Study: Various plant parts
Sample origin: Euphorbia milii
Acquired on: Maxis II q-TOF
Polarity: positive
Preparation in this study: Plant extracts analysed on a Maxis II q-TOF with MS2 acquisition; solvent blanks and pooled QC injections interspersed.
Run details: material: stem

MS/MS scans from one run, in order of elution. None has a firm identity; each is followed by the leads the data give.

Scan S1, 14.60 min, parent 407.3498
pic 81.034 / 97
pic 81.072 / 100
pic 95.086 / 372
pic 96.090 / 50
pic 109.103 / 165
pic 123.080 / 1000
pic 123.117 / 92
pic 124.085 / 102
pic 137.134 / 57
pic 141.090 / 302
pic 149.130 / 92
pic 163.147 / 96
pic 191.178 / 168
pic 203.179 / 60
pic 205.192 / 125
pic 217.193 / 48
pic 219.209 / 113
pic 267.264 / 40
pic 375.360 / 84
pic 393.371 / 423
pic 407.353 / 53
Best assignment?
Fragments with one fitting formula: 123.117 C9H15+, 109.103 C8H13+.

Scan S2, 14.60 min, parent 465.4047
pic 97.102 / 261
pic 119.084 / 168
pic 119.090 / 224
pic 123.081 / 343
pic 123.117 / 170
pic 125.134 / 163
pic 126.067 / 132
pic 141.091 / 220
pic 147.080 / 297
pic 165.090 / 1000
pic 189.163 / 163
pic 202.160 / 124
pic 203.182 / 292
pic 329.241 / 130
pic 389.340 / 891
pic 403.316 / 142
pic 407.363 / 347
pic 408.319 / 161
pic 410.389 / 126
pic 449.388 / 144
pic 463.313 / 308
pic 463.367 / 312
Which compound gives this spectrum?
Fragments with one fitting formula: 125.134 C9H17+, 97.102 C7H13+. Formula candidates: C28H53N2O3+ (68% of fragment height).

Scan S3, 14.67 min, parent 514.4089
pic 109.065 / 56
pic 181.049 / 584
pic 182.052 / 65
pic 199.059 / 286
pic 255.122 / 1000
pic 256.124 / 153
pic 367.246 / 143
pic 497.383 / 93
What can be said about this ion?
Peaks explained: 497.383 C29H53O6+, 255.122 C13H19O5+, 199.059 C9H11O5+, 181.049 C9H9O4+. C29H56NO6+; most likely C29H52O6 as [M+NH4]+. No structure assigned.

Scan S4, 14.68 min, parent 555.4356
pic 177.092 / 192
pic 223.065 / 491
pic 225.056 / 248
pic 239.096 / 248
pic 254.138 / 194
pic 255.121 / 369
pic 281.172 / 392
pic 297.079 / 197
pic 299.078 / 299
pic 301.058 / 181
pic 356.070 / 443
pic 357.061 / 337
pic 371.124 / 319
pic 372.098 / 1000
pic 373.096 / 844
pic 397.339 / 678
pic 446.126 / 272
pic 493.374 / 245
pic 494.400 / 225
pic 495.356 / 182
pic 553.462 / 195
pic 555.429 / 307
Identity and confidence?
Best ion formula, uncertain: C31H59N2O6+. Another ion of the same compound would help confirm this.

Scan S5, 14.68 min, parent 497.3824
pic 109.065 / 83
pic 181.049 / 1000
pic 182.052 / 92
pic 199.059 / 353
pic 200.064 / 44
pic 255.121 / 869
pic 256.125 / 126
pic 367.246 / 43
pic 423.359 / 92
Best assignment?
Peaks explained: 367.246 C21H35O5+, 255.121 C13H19O5+, 199.059 C9H11O5+, 181.049 C9H9O4+, 109.065 C7H9O+. C29H53O6+; most likely C29H52O6 as [M+H]+. No structure assigned.

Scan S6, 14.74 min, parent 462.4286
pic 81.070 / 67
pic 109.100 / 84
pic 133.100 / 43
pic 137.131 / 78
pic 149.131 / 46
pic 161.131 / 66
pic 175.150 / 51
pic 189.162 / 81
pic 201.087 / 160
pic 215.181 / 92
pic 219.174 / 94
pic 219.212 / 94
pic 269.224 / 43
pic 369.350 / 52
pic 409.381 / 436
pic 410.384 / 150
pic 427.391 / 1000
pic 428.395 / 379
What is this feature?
Losses from the precursor: H2O + NH3 to 427.391. Best ion formula, uncertain: C30H56NO2+. Another ion of the same compound would help confirm this.

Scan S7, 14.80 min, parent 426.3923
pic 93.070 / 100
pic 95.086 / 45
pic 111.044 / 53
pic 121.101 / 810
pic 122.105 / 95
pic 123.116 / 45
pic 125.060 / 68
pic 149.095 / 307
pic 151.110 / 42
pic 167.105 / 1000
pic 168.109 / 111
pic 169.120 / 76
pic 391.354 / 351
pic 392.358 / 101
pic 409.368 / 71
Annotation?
Losses from the precursor: H2O + NH3 to 391.354. Formula candidates: C26H52NO3+ (77% of fragment height). If C26H52NO3+: fragment formulas: 391.354 C26H47O2+, 167.105 C10H15O2+, 121.101 C9H13+.

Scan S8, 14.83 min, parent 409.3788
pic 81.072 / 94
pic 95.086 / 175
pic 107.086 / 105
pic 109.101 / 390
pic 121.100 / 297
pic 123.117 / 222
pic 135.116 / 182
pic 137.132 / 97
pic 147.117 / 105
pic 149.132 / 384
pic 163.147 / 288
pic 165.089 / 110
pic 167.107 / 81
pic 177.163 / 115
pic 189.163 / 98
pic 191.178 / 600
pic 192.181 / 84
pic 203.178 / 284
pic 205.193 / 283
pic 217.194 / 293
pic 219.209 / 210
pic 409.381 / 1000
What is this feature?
Best ion formula, uncertain: C30H49+. This scan alone may not settle the call.

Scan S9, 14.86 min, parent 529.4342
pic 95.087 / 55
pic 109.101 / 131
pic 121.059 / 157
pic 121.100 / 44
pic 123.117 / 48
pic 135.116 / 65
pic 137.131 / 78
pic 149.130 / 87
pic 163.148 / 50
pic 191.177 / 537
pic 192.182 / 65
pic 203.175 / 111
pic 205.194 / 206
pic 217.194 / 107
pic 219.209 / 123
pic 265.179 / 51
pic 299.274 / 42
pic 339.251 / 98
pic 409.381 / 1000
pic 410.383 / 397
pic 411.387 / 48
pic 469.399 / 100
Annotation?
Fragments with one fitting formula: 95.087 C7H11+. Formula candidates: C33H57N2O3+ (97% of fragment height).

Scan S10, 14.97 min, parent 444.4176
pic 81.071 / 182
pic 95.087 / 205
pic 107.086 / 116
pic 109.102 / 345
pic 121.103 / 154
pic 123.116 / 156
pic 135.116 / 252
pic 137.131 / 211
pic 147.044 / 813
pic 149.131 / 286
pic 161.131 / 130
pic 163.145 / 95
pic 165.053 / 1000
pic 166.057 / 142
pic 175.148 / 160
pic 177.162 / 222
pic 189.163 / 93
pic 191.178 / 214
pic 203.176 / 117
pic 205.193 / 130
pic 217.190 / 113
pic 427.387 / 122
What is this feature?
Losses from the precursor: NH3 to 427.387. C30H54NO+; most likely C30H50O as [M+NH4]+. No structure assigned. This scan alone may not settle the call.
Possible structures (probability): 2,3-Oxidosqualene, CC(C)=CCCC(C)=CCCC(C)=CCCC=C(C)CCC=C(C)CCC1OC1(C)C as [M+NH4]+: 16% | C=CC(C)(O)CCC=C(C)CCC=C(C)CCC=C(C)CCC=C(C)CCC=C(C)C as [M+NH4]+: 3% | 12-hydroxysqualene, CC(C)=CCCC(C)=CCCC(C)=CCC(O)C=C(C)CCC=C(C)CCC=C(C)C as [M+NH4]+: 3% | CC(C)=CCCC(C)(O)C1CCC2(C)C1CCC1C3(C)CCC(N)C(C)(C)C3CCC12C as [M+H]+: 3% | something else: 75%

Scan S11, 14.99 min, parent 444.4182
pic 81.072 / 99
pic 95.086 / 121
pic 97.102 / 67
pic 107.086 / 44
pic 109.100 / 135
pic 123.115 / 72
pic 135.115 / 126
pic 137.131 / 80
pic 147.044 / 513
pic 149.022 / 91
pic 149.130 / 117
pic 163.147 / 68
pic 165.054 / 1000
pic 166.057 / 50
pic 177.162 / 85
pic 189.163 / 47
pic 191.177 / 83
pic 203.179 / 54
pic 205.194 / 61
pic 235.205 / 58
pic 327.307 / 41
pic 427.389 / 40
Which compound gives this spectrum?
The ion is C30H54NO+. This scan alone may not settle the call. Much of the strong signal is not assigned to this ion.

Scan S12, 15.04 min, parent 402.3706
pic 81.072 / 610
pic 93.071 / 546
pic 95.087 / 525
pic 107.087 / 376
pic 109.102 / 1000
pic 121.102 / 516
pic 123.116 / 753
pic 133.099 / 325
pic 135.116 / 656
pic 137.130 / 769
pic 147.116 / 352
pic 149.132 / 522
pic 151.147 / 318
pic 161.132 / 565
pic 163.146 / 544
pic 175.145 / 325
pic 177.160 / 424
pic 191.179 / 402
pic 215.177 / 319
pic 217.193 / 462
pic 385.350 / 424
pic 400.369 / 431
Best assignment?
Fragments: 137.130 C10H17+, 109.102 C8H13+. Best ion formula, uncertain: C27H48NO+.

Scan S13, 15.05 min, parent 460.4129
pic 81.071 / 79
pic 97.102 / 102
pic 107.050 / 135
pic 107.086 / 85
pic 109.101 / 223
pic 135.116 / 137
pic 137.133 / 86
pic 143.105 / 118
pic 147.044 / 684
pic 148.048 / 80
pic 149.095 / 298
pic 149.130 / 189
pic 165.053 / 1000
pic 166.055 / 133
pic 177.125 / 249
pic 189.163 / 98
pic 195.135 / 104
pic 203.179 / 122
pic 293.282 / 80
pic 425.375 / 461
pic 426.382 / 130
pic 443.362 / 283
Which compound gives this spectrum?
Losses from the precursor: H2O + NH3 to 425.375. C30H54NO2+; most likely C30H50O2 as [M+NH4]+. No structure assigned. This scan alone may not settle the call.

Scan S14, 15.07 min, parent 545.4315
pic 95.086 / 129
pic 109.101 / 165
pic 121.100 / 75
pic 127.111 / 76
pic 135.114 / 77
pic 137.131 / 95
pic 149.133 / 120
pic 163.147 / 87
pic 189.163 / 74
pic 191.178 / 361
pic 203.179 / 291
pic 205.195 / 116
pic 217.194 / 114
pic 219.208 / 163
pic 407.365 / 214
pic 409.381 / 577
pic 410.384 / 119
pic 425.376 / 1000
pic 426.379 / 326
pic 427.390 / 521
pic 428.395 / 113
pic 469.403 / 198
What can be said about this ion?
Fragments with one fitting formula: 149.133 C11H17+, 95.086 C7H11+. Formula candidates: C33H57N2O4+ (100% of fragment height).

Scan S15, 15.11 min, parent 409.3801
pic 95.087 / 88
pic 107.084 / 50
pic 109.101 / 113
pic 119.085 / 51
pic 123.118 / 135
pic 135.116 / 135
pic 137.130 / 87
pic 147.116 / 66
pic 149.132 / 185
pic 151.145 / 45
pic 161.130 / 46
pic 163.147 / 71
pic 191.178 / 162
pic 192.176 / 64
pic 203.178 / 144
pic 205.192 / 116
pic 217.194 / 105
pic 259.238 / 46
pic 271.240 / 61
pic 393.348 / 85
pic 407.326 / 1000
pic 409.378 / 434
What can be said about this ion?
The ion is C30H49+. This scan alone may not settle the call.
